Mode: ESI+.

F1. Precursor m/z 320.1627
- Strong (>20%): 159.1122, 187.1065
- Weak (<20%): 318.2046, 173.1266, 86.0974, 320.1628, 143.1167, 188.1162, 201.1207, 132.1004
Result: Formula candidates: C13H26N3O4S+ (81% of fragment height). Small ions: 86.0974 C5H12N+. Commonly read as 86.0974 (leucine or isoleucine immonium), though other structures fit. Retention time: 2.1 min.

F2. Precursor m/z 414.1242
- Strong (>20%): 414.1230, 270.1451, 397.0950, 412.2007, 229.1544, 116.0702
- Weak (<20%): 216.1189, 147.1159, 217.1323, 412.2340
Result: Neutral losses: NH3 to 397.0950. Small ions: 116.0702 C5H10NO2+. Retention time: 2.4 min.

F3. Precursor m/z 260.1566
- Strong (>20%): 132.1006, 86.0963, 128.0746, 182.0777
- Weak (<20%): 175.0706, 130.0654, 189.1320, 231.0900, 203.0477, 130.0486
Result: Small ions: 86.0963 C5H12N+. Commonly read as 86.0963 (leucine or isoleucine immonium), though other structures fit. Retention time: 0.6 min.

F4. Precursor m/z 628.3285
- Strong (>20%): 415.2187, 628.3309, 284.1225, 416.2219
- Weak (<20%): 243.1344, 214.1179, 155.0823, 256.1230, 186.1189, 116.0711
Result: C27H46N7O10+; most likely C27H45N7O10 as [M+H]+. No structure assigned. This scan alone may not settle the call. Estimated probability 0.87. Retention time: 2.5 min.
Peaks:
116.0711 C5H10NO2+
214.1179 C9H16N3O3+
256.1230 C6H18N5O6+
628.3309 C27H46N7O10+ (precursor)

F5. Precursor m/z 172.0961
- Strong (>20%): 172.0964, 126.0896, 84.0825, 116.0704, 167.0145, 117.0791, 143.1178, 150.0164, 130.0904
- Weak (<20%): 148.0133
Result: C8H14NO3+; most likely C8H13NO3 as [M+H]+. No structure assigned. Much of the strong signal is not assigned to this ion. Retention time: 2.0 min.

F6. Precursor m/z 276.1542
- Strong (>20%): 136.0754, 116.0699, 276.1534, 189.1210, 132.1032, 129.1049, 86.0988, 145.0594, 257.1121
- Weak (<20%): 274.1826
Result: Tentative composition C11H22N3O5+. This scan alone may not settle the call. Retention time: 1.7 min.

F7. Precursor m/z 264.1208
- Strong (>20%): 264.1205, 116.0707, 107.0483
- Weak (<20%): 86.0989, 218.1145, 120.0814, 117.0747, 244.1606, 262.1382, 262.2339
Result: Tentative composition C14H18NO4+. Estimated probability 0.61. Retention time: 2.6 min.
Peaks:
107.0483 C7H7O+ (C7H11NO3 lost)
116.0707 C5H10NO2+ (C9H8O2 lost)
120.0814 C8H10N+ (C6H8O4 lost)
218.1145 C13H16NO2+ (CH2O2 lost)
264.1205 C14H18NO4+ (precursor)
Ranked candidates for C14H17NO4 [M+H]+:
1-[2-(2-methoxyphenyl)acetyl]pyrrolidine-2-carboxylic acid, COc1ccccc1CC(=O)N1CCCC1C(=O)O 0.07
O=C(O)C1CCCN1C(=O)CCc1ccc(O)cc1 (in silico) 0.04
other 0.89

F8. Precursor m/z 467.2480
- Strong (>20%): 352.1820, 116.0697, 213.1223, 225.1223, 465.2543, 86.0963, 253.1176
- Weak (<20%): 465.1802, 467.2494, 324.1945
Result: Small ions: 116.0697 C5H10NO2+, 86.0963 C5H12N+. Commonly read as 86.0963 (leucine or isoleucine immonium), though other structures fit. Retention time: 2.8 min.

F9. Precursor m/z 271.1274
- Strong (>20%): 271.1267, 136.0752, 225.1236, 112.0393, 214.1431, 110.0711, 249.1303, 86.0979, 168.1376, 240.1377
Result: Formula candidates: C12H19N2O5+ (62% of fragment height). The first would be C12H18N2O5 as [M+H]+. If C12H19N2O5+: main product ions: 225.1236 C11H17N2O3+, 168.1376 C10H18NO+, 136.0752 C8H10NO+, 112.0393 C5H6NO2+. Retention time: 2.1 min.

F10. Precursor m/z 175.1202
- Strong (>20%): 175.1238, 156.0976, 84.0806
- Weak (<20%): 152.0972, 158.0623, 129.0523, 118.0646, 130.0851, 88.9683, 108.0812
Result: Small ions: 108.0812 C7H10N+, 84.0806 C5H10N+. Commonly read as 84.0806 (lysine or pipecolate immonium), though other structures fit. Retention time: 1.9 min.

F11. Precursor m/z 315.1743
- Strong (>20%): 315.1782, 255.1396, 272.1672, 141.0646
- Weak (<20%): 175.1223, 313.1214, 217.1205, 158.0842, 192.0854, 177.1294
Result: Neutral losses: HNCO to 272.1672. Retention time: 1.4 min.

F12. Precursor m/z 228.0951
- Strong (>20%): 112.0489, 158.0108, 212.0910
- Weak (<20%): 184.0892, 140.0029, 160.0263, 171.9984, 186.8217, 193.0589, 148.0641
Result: Tentative composition C9H14N3O4+. This scan alone may not settle the call. Retention time: 0.5 min.

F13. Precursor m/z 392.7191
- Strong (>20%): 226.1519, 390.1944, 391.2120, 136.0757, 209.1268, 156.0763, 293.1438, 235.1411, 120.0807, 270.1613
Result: Small ions: 120.0807 C8H10N+. Commonly read as 120.0807 (phenylalanine immonium), though other structures fit. Retention time: 2.8 min.

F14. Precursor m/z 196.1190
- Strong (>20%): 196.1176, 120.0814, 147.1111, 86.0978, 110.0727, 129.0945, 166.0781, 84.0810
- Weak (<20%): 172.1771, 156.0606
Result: No annotation. Retention time: 2.2 min.

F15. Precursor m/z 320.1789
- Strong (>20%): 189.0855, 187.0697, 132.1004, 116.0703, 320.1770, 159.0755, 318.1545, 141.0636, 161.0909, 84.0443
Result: C13H26N3O6+; most likely C13H25N3O6 as [M+H]+. No structure assigned. This scan alone may not settle the call. Estimated probability 0.81. Retention time: 1.8 min.
Peaks:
84.0443 C4H6NO+
116.0703 C5H10NO2+
132.1004 C6H14NO2+ (C7H12N2O4 lost)
141.0636 C6H9N2O2+ (C7H17NO4 lost)
159.0755 C6H11N2O3+ (C7H15NO3 lost)
161.0909 C6H13N2O3+ (C7H13NO3 lost)
187.0697 C7H11N2O4+ (C6H15NO2 lost)
189.0855 C7H13N2O4+ (C6H13NO2 lost)
320.1770 C13H26N3O6+ (precursor)

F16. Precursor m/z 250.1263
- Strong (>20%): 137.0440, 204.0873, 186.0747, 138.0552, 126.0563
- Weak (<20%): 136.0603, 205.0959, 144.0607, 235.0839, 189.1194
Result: [M+H]+ of C10H19NO6; best candidate, uncertain: CCOC1OC(CO)C(O)C(O)C1NC(C)=O. Likely class: Organooxygen compounds. Estimated probability 0.63. Retention time: 1.4 min.
Peaks:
136.0603 C4H10NO4+ (C6H10O2 lost)
137.0440 C4H9O5+ (C6H11NO lost)
138.0552 C7H8NO2+ (C3H12O4 lost)
186.0747 C8H12NO4+ (C2H8O2 lost)
204.0873 C8H14NO5+ (C2H6O lost)
Ranked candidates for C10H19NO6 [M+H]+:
CCOC1OC(CO)C(O)C(O)C1NC(C)=O 0.63
COC1OC(CO)C(O)C(OC)C1NC(C)=O 0.03
other 0.34

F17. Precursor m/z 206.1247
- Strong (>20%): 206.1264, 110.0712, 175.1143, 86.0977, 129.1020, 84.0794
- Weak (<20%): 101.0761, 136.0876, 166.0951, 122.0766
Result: Small ions: 84.0794 C5H10N+. Commonly read as 84.0794 (lysine or pipecolate immonium), though other structures fit. Retention time: 2.2 min.

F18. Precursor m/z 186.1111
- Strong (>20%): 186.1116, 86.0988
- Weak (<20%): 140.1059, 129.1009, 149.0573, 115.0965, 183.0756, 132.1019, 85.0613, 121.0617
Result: Tentative composition C9H16NO3+. Retention time: 2.6 min.

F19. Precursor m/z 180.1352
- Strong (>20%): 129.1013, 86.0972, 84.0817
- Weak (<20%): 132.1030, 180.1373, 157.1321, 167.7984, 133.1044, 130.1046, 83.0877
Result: Small ions: 86.0972 C5H12N+, 84.0817 C5H10N+. Commonly read as 86.0972 (leucine or isoleucine immonium), 84.0817 (lysine or pipecolate immonium), though other structures fit. Retention time: 2.4 min.

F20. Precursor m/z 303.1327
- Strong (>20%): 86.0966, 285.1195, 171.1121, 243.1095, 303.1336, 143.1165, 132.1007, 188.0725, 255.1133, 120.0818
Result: Tentative composition C16H19N2O4+. Estimated probability 0.59. Retention time: 2.5 min.
Peaks:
86.0966 C5H12N+
132.1007 C6H14NO2+ (C10H5NO2 lost)
171.1121 C8H15N2O2+ (C8H4O2 lost)
243.1095 C14H15N2O2+ (C2H4O2 lost)
255.1133 C15H15N2O2+ (CH4O2 lost)
285.1195 C16H17N2O3+ (H2O lost)
303.1336 C16H19N2O4+ (precursor)

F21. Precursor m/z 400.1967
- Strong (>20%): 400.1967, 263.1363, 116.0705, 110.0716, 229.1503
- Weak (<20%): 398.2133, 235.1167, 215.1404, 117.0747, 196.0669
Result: Tentative composition C20H26N5O4+. Estimated probability 0.58. Retention time: 2.6 min.
Peaks:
110.0716 C5H8N3+
116.0705 C5H10NO2+
235.1167 C11H15N4O2+ (C9H11NO2 lost)
400.1967 C20H26N5O4+ (precursor)
Ranked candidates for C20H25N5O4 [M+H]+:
NC(Cc1cnc[nH]1)C(=O)N1CCCC1C(=O)NC(Cc1ccccc1)C(=O)O 0.43
other 0.57

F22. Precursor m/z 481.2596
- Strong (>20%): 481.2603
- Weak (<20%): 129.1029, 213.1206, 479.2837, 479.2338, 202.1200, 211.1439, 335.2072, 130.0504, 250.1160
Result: Tentative composition C21H38N4NaO7+. Another ion of the same compound would help confirm this. Estimated probability 0.56. Retention time: 2.6 min.
Peaks:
129.1029 C6H13N2O+
130.0504 C5H8NO3+
481.2603 C21H38N4NaO7+ (precursor)

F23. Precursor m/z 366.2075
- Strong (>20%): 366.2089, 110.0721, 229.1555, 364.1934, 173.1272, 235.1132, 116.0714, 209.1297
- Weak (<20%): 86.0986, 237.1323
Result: Small ions: 116.0714 C5H10NO2+. Retention time: 2.4 min.

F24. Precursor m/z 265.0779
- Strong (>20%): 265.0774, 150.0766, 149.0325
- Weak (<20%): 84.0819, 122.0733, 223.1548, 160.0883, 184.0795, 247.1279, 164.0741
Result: C10H14N2NaO5+; most likely C10H14N2O5 as [M+Na]+. No structure assigned. Another ion of the same compound would help confirm this. Estimated probability 0.77. Retention time: 1.6 min.
Peaks:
84.0819 C5H10N+ (C5H4NNaO5 lost)
150.0766 C5H12NO4+ (C5H2NNaO lost)
265.0774 C10H14N2NaO5+ (precursor)

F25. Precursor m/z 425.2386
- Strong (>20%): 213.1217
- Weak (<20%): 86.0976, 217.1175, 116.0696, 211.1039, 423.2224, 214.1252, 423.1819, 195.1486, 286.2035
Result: Tentative composition C20H33N4O6+. Estimated probability 0.72. Retention time: 2.3 min.
Peaks:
116.0696 C5H10NO2+
195.1486 C11H19N2O+
213.1217 C10H17N2O3+
217.1175 C9H17N2O4+

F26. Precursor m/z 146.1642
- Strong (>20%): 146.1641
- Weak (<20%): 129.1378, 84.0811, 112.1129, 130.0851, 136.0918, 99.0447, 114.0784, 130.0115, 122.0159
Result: C7H20N3+; most likely C7H19N3 as [M+H]+. No structure assigned. Retention time: 2.1 min.

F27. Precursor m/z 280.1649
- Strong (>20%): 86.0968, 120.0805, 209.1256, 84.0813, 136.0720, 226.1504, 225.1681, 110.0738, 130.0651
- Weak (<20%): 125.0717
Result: C14H22N3O3+; most likely C14H21N3O3 as [M+H]+. No structure assigned. Estimated probability 0.83. Retention time: 2.8 min.
Peaks:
84.0813 C5H10N+ (C9H12N2O3 lost)
86.0968 C5H12N+ (C9H10N2O3 lost)
120.0805 C8H10N+ (C6H12N2O3 lost)
125.0717 C6H9N2O+ (C8H13NO2 lost)
130.0651 C9H8N+ (C5H14N2O3 lost)
136.0720 C3H10N3O3+ (C11H12 lost)
209.1256 C11H17N2O2+ (C3H5NO lost)

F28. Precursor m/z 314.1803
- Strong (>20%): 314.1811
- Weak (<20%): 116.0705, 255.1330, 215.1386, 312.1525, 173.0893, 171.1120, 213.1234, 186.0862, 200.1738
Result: Small ions: 116.0705 C5H10NO2+. Retention time: 1.7 min.

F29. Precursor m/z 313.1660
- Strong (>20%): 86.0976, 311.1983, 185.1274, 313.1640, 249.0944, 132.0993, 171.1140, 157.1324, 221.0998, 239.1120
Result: Unknown. Retention time: 2.8 min.

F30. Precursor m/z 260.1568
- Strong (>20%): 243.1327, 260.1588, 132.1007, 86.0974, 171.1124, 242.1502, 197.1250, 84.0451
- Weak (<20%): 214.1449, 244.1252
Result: Tentative composition C11H22N3O4+. This scan alone may not settle the call. Estimated probability 0.87. Retention time: 1.6 min.
Peaks:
84.0451 C4H6NO+ (C7H16N2O3 lost)
86.0974 C5H12N+ (C6H10N2O4 lost)
132.1007 C6H14NO2+ (C5H8N2O2 lost)
171.1124 C8H15N2O2+ (C3H7NO2 lost)
242.1502 C11H20N3O3+ (H2O lost)
243.1327 C11H19N2O4+ (NH3 lost)
260.1588 C11H22N3O4+ (precursor)
Ranked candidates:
CC(C)CC(NC(=O)CCC(N)C(N)=O)C(=O)O as [M+H]+ (in silico) 0.05
Pyroglutamylleucine, CC(C)CC(NC(=O)C1CCC(=O)N1)C(=O)O as [M+NH4]+ 0.04
Gln-Leu, CC(C)CC(NC(=O)C(N)CCC(N)=O)C(=O)O as [M+H]+ 0.03
other 0.88

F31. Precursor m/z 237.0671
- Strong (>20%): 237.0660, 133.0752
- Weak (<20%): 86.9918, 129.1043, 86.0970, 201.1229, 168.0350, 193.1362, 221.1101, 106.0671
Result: Small ions: 86.0970 C5H12N+. Commonly read as 86.0970 (leucine or isoleucine immonium), though other structures fit. Retention time: 2.7 min.

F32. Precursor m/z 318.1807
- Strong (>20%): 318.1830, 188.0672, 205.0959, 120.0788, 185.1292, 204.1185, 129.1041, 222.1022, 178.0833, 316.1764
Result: Tentative composition C17H24N3O3+. This scan alone may not settle the call. Retention time: 2.9 min.

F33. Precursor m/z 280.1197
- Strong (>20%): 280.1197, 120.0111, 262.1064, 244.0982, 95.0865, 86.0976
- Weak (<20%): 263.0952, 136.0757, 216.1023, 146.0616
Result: C11H22NO5S+; most likely C11H21NO5S as [M+H]+. No structure assigned. Likely class: Carboxylic acids and derivatives. This scan alone may not settle the call. Estimated probability 0.84. Retention time: 2.3 min.
Peaks:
95.0865 C7H11+ (C4H11NO5S lost)
120.0111 C3H6NO2S+ (C8H16O3 lost)
136.0757 C8H10NO+ (C3H12O4S lost)
146.0616 C6H12NOS+ (C5H10O4 lost)
216.1023 C10H18NO2S+ (CH2O2 + H2O lost)
244.0982 C11H18NO3S+ (2 H2O lost)
263.0952 C11H19O5S+ (NH3 lost)
280.1197 C11H22NO5S+ (precursor)
Ranked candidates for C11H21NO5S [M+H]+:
CCCCCC(O)C(SCC(N)C(=O)O)C(=O)O (in silico) 0.10
other 0.90

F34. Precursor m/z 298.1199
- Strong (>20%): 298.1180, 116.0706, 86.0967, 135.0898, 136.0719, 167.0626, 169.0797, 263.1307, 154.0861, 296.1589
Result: Formula candidates: C14H21NO4P+ (67% of fragment height). Small ions: 116.0706 C5H10NO2+, 86.0967 C5H12N+. Commonly read as 86.0967 (leucine or isoleucine immonium), though other structures fit. Retention time: 2.5 min.

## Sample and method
Organism: Mus musculus
MS platform: maXis
This injection: method: reverse phase C18, ESI positive, maXis Impact HD; extract: ethanol-water (9:1); antibiotics: none; material: feces; treatment: high-fat diet; time: 5 months; strain: FVB; health: FVB, NASH driven HCC
Data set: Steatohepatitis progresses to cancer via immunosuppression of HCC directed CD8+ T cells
